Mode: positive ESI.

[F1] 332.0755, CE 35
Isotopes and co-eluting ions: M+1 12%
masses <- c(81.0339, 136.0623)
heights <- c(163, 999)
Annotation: Tentatively Deoxyadenosine monophosphate, Nc1ncnc2c1ncn2C1CC(O)C(COP(=O)(O)O)O1 or a related isomer (C10H14N5O6P, [M+H]+). Estimated probability 0.61. Observed at 126 s.
Peaks:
- m/z 136.0623 C5H6N5+
- m/z 81.0339 C5H5O+
Structure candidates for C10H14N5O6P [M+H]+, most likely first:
- Deoxyadenosine monophosphate, Nc1ncnc2c1ncn2C1CC(O)C(COP(=O)(O)O)O1 0.48
- Nc1ncnc2c1ncn2C1CC(OP(=O)(O)O)C(CO)O1 0.06
- none of these 0.46

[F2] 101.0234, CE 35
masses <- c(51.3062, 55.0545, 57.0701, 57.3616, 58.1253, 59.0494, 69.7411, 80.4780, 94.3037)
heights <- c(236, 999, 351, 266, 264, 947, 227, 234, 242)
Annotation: Composition C4H5O3+; not identified further. A better scan would help confirm this. Some main peaks are unassigned, so the spectrum may be mixed. The spectrum may be mixed. Observed at 137 s.

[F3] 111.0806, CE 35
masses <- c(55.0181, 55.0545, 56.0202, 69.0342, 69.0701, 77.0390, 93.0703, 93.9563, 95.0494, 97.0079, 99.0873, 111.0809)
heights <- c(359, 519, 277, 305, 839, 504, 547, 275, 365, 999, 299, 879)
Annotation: Composition C7H11O+; not identified further. Estimated probability 0.95. The spectrum may be mixed. Observed at 146 s.
Peaks:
- m/z 111.0809 precursor
- m/z 95.0494 C6H7O+ (loss of CH4)
- m/z 93.0703 C7H9+ (loss of H2O)
- m/z 77.0390 C6H5+ (loss of CH6O)
- m/z 69.0701 C5H9+ (loss of C2H2O)
- m/z 69.0342 C4H5O+ (loss of C3H6)
- m/z 55.0545 C4H7+ (loss of C3H4O)
- m/z 55.0181 C3H3O+ (loss of C4H8)
Structure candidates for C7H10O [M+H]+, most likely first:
- hepta-5,6-dien-2-one, C=C=CCCC(C)=O 0.05
- 3-methylhexa-3,5-dien-2-one, C=CC=C(C)C(C)=O 0.05
- hepta-3,5-dien-2-one, CC=CC=CC(C)=O 0.04
- 4-methylhexa-3,5-dien-2-one, C=CC(C)=CC(C)=O 0.04
- none of these 0.82

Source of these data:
Species: Vibrio cholerae
Acquired on: Thermo Fusion Orbitrap
Strain: N16961 background
Method: rp pos
Material: bacterial cells
Sample: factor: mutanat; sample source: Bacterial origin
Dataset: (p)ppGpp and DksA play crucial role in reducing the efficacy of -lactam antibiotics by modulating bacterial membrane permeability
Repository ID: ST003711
